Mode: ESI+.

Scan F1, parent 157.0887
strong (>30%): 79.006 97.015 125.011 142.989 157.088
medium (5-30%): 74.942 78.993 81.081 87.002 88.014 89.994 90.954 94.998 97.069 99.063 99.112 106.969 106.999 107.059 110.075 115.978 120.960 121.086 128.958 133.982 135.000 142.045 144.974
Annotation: Precursor loses C2H4O2 to 97.069. It comes off at 135 s.

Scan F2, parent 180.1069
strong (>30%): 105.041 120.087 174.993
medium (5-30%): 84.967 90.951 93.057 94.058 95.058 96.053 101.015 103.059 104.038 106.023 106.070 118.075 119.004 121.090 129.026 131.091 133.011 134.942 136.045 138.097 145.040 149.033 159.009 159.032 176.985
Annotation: Precursor loses C2H2O to 138.097, C2H4O2 to 120.087. It comes off at 137 s.

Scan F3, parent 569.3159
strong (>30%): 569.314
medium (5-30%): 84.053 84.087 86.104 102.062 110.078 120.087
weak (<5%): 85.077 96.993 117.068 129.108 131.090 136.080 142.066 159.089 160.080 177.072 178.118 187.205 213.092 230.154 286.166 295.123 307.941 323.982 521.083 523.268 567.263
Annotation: Unknown. It comes off at 141 s.

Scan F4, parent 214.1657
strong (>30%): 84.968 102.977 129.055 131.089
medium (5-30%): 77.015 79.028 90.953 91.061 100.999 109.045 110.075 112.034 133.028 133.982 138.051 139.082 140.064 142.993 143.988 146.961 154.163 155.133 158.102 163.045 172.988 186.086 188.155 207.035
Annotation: Unassigned. It comes off at 144 s.

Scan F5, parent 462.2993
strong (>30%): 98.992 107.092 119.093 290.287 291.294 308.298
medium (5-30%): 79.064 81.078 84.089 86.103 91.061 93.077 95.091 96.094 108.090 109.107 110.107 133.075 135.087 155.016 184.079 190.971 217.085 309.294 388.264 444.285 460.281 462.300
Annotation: Tentative composition C23H45NO6P+. Another ion of the same compound would help confirm this. It comes off at 179 s.

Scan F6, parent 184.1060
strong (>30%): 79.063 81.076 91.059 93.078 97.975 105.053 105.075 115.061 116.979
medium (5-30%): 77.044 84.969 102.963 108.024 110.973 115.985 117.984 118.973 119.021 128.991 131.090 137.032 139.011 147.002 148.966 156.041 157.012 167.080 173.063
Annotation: Precursor loses NH3 to 167.080. It comes off at 229 s.

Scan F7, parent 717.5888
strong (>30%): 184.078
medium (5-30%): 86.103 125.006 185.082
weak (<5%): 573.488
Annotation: Likely the lipid SM 35:1;O2 (C40H81N2O6P, [M+H]+). Estimated probability 0.82. It comes off at 315 s.
Peaks:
- 184.078 C12H10NO+

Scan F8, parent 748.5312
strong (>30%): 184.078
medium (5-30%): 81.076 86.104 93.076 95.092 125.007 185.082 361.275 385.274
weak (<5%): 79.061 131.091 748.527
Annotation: Tentative composition C43H75NO7P+. This scan alone may not settle the call. Estimated probability 0.82. It comes off at 330 s.
Peaks:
- 748.527 C43H75NO7P+ precursor
- 361.275 C23H37O3+
- 184.078 C12H10NO+

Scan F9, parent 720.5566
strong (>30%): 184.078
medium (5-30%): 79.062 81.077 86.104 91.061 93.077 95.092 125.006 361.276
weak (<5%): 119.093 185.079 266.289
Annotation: Likely the lipid PC 31:0 (C39H78NO8P, [M+H]+). Estimated probability 0.75. It comes off at 345 s.
Peaks:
- 361.276 C23H37O3+
- 184.078 C12H10NO+

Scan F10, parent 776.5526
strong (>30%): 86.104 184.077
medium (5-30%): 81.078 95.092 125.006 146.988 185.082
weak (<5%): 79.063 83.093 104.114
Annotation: Tentative composition C45H79NO7P+. This scan alone may not settle the call. Estimated probability 0.69. It comes off at 379 s.
Peaks:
- 184.077 C12H10NO+

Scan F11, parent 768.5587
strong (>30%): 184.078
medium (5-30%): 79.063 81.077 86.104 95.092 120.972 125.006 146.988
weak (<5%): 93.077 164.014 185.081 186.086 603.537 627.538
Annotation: Tentative composition C43H79NO8P+. It comes off at 415 s.
Peaks:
- 627.538 C41H71O4+
- 184.078 C12H10NO+

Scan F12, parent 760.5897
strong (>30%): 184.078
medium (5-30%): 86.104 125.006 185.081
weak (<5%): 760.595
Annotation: C42H83NO8P+; most likely C42H82NO8P as [M+H]+. No structure assigned. Estimated probability 0.94. It comes off at 447 s.
Peaks:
- 760.595 C42H83NO8P+ precursor
- 184.078 C12H10NO+

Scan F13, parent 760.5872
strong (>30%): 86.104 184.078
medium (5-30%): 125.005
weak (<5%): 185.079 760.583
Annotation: C42H83NO8P+; most likely C42H82NO8P as [M+H]+. No structure assigned. This scan alone may not settle the call. Estimated probability 0.88. It comes off at 479 s.
Peaks:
- 760.583 C42H83NO8P+ precursor
- 184.078 C12H10NO+

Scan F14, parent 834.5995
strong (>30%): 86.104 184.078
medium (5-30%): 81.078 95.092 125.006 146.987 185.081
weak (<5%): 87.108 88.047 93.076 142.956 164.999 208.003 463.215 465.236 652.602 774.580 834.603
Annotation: Likely the lipid PC 40:6 (C48H84NO8P, [M+H]+). Estimated probability 0.77. It comes off at 525 s.
Peaks:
- 834.603 C48H85NO8P+ precursor
- 184.078 C12H10NO+

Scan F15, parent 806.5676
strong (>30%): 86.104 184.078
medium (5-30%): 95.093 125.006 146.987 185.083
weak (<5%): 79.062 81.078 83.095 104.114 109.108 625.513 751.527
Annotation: C46H81NO8P+; most likely C46H80NO8P as [M+H]+. No structure assigned. Estimated probability 0.98. It comes off at 526 s.
Peaks:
- 751.527 C43H76O8P+
- 184.078 C12H10NO+

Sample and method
Species: Mus musculus
Mass spectrometer: impact
Preparation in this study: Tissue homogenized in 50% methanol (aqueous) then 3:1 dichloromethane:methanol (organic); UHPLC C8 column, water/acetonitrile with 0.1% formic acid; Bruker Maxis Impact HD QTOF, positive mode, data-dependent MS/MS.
This injection: material: ear tissue, lesion site or matched center; treatment: uninfected control; time: 8 weeks post-infection; extract: organic (dichloromethane:methanol 3:1)
Dataset: Leishmania major ear infection Apr 2017
Tags: cutaneous leishmaniasis, ear
